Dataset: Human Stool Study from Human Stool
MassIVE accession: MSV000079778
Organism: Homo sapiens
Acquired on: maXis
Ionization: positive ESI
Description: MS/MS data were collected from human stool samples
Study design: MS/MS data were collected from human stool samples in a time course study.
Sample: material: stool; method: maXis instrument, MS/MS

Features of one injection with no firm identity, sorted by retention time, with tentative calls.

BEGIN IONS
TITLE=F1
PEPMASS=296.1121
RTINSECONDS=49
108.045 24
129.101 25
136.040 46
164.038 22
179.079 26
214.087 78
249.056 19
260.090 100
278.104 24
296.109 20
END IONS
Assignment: Likely formula C14H17NO6 ([M+H]+, ion C14H18NO6+). A better scan would help confirm this. (p = 0.81).
Fragment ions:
- 296.109 = C14H18NO6+ (precursor)
- 260.090 = C14H14NO4+
- 214.087 = C13H12NO2+
- 136.040 = C7H6NO2+
- 108.045 = C6H6NO+
Candidates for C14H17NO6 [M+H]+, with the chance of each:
- 20% O=C(O)CCCCCC(=O)Nc1ccc(O)c(C(=O)O)c1 (in silico)
- 80% other

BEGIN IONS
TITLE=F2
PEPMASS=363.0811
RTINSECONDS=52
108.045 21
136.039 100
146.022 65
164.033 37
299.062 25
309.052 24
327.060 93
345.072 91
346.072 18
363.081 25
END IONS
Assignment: Precursor loses H2O to 345.072, 2 H2O to 327.060, 3 H2O to 309.052.

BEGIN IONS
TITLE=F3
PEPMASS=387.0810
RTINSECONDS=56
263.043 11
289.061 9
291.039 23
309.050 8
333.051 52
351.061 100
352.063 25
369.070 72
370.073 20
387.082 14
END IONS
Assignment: Likely formula C18H14N2O8 ([M+H]+, ion C18H15N2O8+). (p = 0.79).
Fragment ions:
- 387.082 = C18H15N2O8+ (precursor)
- 369.070 = C18H13N2O7+
- 351.061 = C18H11N2O6+
- 309.050 = C16H9N2O5+
- 289.061 = C17H9N2O3+

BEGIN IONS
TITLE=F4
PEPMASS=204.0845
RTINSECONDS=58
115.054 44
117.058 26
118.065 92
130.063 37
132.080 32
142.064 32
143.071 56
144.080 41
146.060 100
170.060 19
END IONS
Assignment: By mass alone: 144.080 C10H10N+, 142.064 C10H8N+, 132.080 C9H10N+, 118.065 C8H8N+, 115.054 C9H7+.

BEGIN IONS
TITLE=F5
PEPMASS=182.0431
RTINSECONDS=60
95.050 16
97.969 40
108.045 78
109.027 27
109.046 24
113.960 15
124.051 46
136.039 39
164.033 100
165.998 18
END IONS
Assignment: Likely formula C8H7NO4 ([M+H]+, ion C8H8NO4+).

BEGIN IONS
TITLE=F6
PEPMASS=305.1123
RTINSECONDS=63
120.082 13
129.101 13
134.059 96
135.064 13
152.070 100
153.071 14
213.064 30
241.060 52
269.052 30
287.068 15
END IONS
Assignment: Likely formula C15H16N2O5 ([M+H]+, ion C15H17N2O5+). A better scan would help confirm this. (p = 0.82).
Fragment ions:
- 241.060 = C13H9N2O3+
- 213.064 = C12H9N2O2+
- 152.070 = C8H10NO2+
- 134.059 = C8H8NO+

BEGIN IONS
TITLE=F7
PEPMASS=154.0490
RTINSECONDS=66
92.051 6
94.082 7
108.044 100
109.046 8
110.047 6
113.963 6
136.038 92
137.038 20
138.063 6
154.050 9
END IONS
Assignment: Likely formula C7H7NO3 ([M+H]+, ion C7H8NO3+). A better scan would help confirm this. (p = 0.93).
Fragment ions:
- 154.050 = C7H8NO3+ (precursor)
- 136.038 = C7H6NO2+
- 108.044 = C6H6NO+
Candidates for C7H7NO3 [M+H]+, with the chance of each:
- 20% 5-Aminosalicylic acid, Nc1ccc(O)c(C(=O)O)c1
- 6% O=C1C=CC(CO)=CC1=NO
- 4% 3-Hydroxyanthranilic acid, Nc1c(O)cccc1C(=O)O
- 3% 2-Amino-5-hydroxybenzoic acid, Nc1ccc(O)cc1C(=O)O
- 67% other

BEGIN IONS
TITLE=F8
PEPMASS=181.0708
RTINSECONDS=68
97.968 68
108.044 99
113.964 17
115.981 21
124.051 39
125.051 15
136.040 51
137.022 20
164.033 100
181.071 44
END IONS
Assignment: Tentative composition C7H9N4O2+.
